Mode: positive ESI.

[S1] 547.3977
# Large (over 20%)
305.1382 [C17H21O5+]; 306.1405; 323.1503 [C17H23O6+]
# Small (up to 20%)
81.0656; 113.1288; 155.0348; 176.9896; 178.9890; 193.0092; 194.0141; 239.2294; 243.0231; 287.0101; 299.3434; 305.2306; 307.1794; 311.3563; 320.1332; 324.1485; 325.1569; 349.2308; 355.2350; 387.2194; 414.7358; 419.0363; 422.7579; 435.2940; 437.2689; 493.0410; 494.0218; 504.1104; 521.9921; 524.4114; 533.9138; 545.0190; 545.2892
Ion C33H55O6+, likely [M+H]+ of C33H54O6; structure open. This scan alone may not settle the call. Observed at 429 s.
Candidates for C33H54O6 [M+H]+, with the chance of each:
- Tris(2-ethylhexyl)trimellitate, CCCCC(CC)COC(=O)c1ccc(C(=O)OCC(CC)CCCC)c(C(=O)OCC(CC)CCCC)c1 (0.34)
- trioctyl benzene-1,2,4-tricarboxylate, CCCCCCCCOC(=O)c1ccc(C(=O)OCCCCCCCC)c(C(=O)OCCCCCCCC)c1 (0.15)
- tris(2-methylheptyl) benzene-1,2,4-tricarboxylate, CCCCCC(C)COC(=O)c1ccc(C(=O)OCC(C)CCCCC)c(C(=O)OCC(C)CCCCC)c1 (0.10)
- trioctan-2-yl benzene-1,2,4-tricarboxylate, CCCCCCC(C)OC(=O)c1ccc(C(=O)OC(C)CCCCCC)c(C(=O)OC(C)CCCCCC)c1 (0.03)
- something else (0.38)

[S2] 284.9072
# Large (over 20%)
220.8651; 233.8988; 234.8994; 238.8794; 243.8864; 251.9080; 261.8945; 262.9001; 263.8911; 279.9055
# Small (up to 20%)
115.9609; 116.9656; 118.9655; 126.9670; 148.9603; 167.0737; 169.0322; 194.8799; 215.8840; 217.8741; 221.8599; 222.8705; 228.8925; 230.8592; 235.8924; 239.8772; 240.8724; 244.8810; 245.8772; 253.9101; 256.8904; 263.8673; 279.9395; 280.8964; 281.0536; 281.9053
Reads as inorganic or metal-containing ion. Observed at 431 s.

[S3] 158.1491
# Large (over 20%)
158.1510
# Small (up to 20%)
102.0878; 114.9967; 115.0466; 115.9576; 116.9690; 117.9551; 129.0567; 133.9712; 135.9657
Reads as inorganic or metal-containing ion. This scan alone may not settle the call. Observed at 434 s.

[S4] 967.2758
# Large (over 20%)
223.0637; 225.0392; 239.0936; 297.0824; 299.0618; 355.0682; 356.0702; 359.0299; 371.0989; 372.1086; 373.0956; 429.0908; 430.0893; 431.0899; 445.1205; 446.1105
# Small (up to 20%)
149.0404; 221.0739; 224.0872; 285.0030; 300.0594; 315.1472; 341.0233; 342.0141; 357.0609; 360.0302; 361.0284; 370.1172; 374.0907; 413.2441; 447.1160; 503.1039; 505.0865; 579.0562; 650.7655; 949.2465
Reads as siloxane background ion. Observed at 436 s.

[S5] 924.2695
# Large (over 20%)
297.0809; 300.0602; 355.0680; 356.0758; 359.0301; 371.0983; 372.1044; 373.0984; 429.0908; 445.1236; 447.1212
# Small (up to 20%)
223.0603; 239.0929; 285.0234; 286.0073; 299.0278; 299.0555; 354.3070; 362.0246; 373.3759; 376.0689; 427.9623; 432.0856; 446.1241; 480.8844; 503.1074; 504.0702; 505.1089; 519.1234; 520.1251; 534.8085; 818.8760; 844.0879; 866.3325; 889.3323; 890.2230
Reads as siloxane background ion. This scan alone may not settle the call. Observed at 437 s.

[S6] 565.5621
# Large (over 20%)
237.1110; 282.2785 [C18H36NO+]; 310.3101 [C20H40NO+]; 311.3149; 565.5660 [C36H73N2O2+ precursor]
# Small (up to 20%)
109.0969; 176.9925; 181.0480; 191.1051; 192.1069; 209.1174; 210.1195; 226.9351; 238.1117; 279.9010; 281.2963 [C18H37N2+]; 283.2826; 293.1750; 299.3004; 309.3258 [C20H41N2+]; 312.3159; 313.3248; 327.3381 [C20H43N2O+]; 328.3438; 417.0806; 444.7638; 495.8574; 495.9615; 508.4113; 508.6540; 523.1321; 540.9914; 541.5102; 563.2468; 563.4599; 563.5105
Likely N-[2-(hexadecanoylamino)ethyl]octadecanamide, CCCCCCCCCCCCCCCCCC(=O)NCCNC(=O)CCCCCCCCCCCCCCC or a close isomer (C36H72N2O2, [M+H]+). Class: Fatty Acyls. Observed at 446 s.
Candidates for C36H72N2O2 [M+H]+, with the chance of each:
- N-[2-(hexadecanoylamino)ethyl]octadecanamide, CCCCCCCCCCCCCCCCCC(=O)NCCNC(=O)CCCCCCCCCCCCCCC (0.75)
- something else (0.25)

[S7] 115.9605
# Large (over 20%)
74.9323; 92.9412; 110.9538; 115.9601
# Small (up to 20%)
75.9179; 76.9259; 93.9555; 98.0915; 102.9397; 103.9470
Reads as inorganic or metal-containing ion. Observed at 448 s.

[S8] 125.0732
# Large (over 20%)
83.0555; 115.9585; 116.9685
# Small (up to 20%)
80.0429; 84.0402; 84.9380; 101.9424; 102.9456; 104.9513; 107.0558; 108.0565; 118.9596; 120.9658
Reads as inorganic or metal-containing ion. Observed at 449 s.

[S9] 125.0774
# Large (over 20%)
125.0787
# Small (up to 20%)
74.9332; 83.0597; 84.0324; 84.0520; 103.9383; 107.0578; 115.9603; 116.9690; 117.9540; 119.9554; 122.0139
Reads as inorganic or metal-containing ion. Observed at 449 s.

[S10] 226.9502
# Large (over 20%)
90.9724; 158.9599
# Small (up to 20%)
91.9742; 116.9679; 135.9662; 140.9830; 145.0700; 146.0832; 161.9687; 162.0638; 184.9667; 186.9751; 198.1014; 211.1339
Reads as inorganic or metal-containing ion. Observed at 450 s.

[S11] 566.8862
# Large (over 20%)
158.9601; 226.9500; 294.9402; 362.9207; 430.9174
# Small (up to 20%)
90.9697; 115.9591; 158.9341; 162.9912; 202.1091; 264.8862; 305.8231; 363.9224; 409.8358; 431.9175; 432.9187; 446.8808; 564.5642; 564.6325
Reads as inorganic or metal-containing ion. Observed at 450 s.

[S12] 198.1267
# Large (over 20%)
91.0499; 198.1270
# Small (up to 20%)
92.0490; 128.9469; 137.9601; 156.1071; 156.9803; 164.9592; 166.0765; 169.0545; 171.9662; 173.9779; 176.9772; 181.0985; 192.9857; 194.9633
Ion formula probably C14H16N+. Observed at 451 s.

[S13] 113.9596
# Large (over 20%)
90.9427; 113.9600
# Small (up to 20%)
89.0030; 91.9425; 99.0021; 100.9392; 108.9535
Reads as inorganic or metal-containing ion. Observed at 454 s.

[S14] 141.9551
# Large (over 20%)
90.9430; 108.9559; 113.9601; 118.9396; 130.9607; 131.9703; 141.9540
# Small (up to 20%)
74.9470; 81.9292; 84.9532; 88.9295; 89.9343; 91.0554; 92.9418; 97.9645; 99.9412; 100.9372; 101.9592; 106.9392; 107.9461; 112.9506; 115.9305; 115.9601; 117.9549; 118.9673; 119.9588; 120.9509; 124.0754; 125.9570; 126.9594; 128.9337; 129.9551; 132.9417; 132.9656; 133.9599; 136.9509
Reads as inorganic or metal-containing ion. Observed at 454 s.

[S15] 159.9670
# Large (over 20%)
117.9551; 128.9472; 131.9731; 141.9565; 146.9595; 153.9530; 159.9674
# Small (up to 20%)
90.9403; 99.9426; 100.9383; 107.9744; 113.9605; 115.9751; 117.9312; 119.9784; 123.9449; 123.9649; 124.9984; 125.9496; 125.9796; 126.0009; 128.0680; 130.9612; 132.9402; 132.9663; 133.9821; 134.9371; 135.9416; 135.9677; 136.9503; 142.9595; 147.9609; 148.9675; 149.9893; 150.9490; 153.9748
Reads as inorganic or metal-containing ion. This scan alone may not settle the call. Observed at 456 s.

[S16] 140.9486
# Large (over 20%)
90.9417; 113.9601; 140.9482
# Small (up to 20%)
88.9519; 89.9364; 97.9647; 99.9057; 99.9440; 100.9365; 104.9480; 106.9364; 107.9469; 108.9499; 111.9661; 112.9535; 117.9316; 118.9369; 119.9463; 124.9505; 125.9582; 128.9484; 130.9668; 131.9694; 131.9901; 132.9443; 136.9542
Reads as inorganic or metal-containing ion. This scan alone may not settle the call. Observed at 458 s.

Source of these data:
Mass spectrometer: maXis
Study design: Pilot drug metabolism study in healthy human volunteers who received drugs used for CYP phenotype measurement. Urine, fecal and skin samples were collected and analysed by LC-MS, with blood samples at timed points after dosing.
Run type: blank
Study: DrugMetabolism
